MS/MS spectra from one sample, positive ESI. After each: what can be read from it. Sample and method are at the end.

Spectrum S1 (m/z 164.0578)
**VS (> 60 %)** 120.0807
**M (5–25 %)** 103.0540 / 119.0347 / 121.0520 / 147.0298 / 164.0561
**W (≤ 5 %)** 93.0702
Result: Mass differences fit CH3NO to 119.0347. By mass alone: 103.0540 C8H7+. Eluted at 3.1 min.

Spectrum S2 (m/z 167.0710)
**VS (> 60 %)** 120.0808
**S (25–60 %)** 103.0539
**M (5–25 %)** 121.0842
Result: Mass differences fit CH2O2 + H2O to 103.0539. Eluted at 4.0 min.

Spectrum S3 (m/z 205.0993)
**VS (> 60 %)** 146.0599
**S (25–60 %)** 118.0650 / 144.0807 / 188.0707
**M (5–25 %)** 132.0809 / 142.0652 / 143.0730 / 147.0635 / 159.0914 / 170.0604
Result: Fragments: 188.0707 C11H10NO2+, 159.0914 C10H11N2+, 146.0599 C9H8NO+, 144.0807 C10H10N+, 132.0809 C9H10N+, 118.0650 C8H8N+. Likely Tryptophan, NC(Cc1c[nH]c2ccccc12)C(=O)O (C11H12N2O2, [M+H]+). Likely class: Indoles and derivatives. Eluted at 5.3 min.
Candidates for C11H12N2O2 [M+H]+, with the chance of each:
  Tryptophan, NC(Cc1c[nH]c2ccccc12)C(=O)O, p=71%
  something else, p=29%

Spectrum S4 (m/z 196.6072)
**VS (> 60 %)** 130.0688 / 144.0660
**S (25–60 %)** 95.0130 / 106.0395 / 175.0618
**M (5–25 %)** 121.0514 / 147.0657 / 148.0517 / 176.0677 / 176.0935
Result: Not annotated. Eluted at 4.2 min.

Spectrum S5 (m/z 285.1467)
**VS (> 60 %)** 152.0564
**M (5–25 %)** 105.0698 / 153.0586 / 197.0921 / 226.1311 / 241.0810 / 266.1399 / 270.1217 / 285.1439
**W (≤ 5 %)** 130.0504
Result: Tentative composition C13H21N2O5+. The call may need more than this one scan. Eluted at 3.0 min.
Candidates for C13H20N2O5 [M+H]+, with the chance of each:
  Palythene, CC=CNC1=C(OC)C(=NCC(=O)O)CC(O)(CO)C1, p=31%
  something else, p=69%

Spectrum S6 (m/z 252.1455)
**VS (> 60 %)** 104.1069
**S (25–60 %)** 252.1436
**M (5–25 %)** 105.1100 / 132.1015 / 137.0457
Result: Assigned ions: 137.0457 C4H9O5+, 132.1015 C6H14NO2+, 104.1069 C5H14NO+. C10H22NO6+; most likely C10H22NO6 as [M]+. No structure assigned. Eluted at 2.5 min.
Candidates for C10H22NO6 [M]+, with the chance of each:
  C[N+](C)(C)CCOC(=O)C(O)C(O)C(O)CO (in silico), p=20%
  something else, p=80%

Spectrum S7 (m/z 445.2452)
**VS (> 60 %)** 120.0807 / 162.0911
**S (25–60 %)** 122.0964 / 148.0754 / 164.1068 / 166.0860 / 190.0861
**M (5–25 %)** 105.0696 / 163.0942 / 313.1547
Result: Fragments: 162.0911 C10H12NO+, 120.0807 C8H10N+. C23H33N4O5+; most likely C23H32N4O5 as [M+H]+. No structure assigned. Eluted at 3.9 min.
Candidates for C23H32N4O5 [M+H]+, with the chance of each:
  Radiosumin B, CNC1C=CC(=CC(NC(C)=O)C(=O)NC(C=C2C=CC(NC(C)=O)CC2)C(=O)O)CC1, p=26%
  something else, p=74%

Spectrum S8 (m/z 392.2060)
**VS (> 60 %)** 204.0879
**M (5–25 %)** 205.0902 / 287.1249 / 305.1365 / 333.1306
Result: Formula candidates: C16H30N3O8+ 0.14. Mass differences fit C3H9N to 333.1306. Eluted at 2.7 min.

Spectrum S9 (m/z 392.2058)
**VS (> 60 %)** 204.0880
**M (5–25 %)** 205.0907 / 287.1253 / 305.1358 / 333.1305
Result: Formula candidates: C16H30N3O8+ 0.15. Mass differences fit C3H9N to 333.1305. Eluted at 4.1 min.

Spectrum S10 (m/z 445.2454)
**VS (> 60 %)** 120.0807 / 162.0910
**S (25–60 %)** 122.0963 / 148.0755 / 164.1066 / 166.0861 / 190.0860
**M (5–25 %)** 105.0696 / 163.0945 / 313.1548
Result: Main product ions: 162.0910 C10H12NO+, 120.0807 C8H10N+. C23H33N4O5+; most likely C23H32N4O5 as [M+H]+. No structure assigned. Eluted at 2.5 min.
Candidates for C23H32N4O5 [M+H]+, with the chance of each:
  Radiosumin B, CNC1C=CC(=CC(NC(C)=O)C(=O)NC(C=C2C=CC(NC(C)=O)CC2)C(=O)O)CC1, p=19%
  something else, p=81%

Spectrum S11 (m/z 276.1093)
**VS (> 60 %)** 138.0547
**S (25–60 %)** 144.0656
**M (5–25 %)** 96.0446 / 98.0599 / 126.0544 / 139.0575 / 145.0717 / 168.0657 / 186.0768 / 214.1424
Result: Fragment formulas: 144.0656 C6H10NO3+, 138.0547 C7H8NO2+, 126.0544 C6H8NO2+. Likely N-Acetylmuramic Acid, CC(=O)NC1C(O)OC(CO)C(O)C1OC(C)C(=O)O (C11H19NO8, [M+H-H2O]+). Likely class: Organooxygen compounds. Eluted at 3.7 min.
Candidates, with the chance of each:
  N-Acetylmuramic Acid, CC(=O)NC1C(O)OC(CO)C(O)C1OC(C)C(=O)O as [M+H-H2O]+, p=76%
  CC(O)=NC1C2OCC(O2)C(O)C1OC(C)C(=O)O as [M+H]+, p=13%
  something else, p=11%

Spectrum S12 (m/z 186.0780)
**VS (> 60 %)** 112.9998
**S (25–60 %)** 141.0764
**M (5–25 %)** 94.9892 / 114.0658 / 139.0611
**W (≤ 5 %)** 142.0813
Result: No annotation. Eluted at 3.4 min.

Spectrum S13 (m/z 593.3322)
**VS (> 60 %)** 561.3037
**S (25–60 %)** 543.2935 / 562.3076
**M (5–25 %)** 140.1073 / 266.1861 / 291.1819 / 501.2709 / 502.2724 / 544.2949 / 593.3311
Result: Peaks explained: 561.3037 C27H41N6O7+, 543.2935 C27H39N6O6+, 266.1861 C14H24N3O2+, 140.1073 C8H14NO+. Tentative composition C28H45N6O8+. Eluted at 6.4 min.

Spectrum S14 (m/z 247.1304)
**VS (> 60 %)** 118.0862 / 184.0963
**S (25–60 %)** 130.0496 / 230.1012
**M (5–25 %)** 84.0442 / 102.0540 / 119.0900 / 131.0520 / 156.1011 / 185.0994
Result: Fragments: 184.0963 C9H14NO3+, 130.0496 C5H8NO3+, 118.0862 C5H12NO2+. Likely gamma-glutamylvaline, CC(C)C(NC(=O)CCC(N)C(=O)O)C(=O)O (C10H18N2O5, [M+H]+). Likely class: Carboxylic acids and derivatives. Eluted at 3.9 min.
Candidates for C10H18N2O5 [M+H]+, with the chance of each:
  gamma-glutamylvaline, CC(C)C(NC(=O)CCC(N)C(=O)O)C(=O)O, p=71%
  2-amino-5-[[(1S)-1-carboxybutyl]amino]-5-oxopentanoic acid, CCCC(NC(=O)CCC(N)C(=O)O)C(=O)O, p=8%
  something else, p=21%

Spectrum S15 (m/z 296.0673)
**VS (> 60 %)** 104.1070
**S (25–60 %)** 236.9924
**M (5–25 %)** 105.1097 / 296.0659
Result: Likely Glycero-3-phosphocholine, C[N+](C)(C)CCOP(=O)([O-])OCC(O)CO (C8H20NO6P, [M+K]+). Likely class: Glycerophospholipids. Eluted at 2.3 min.
Candidates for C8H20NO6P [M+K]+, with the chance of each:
  Glycero-3-phosphocholine, C[N+](C)(C)CCOP(=O)([O-])OCC(O)CO, p=87%
  something else, p=13%

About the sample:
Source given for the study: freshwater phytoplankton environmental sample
Acquired on: impact
Extract: 75% methanol in water
Setting: eutrophic fishpond
Method: C18 reversed-phase, ESI positive, Bruker Impact HD QTOF
Material: plankton net biomass from pond surface water
Study: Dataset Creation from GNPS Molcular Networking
Keywords: cyanobacteria, cyanopeptides, eutrophication, harmful bloom
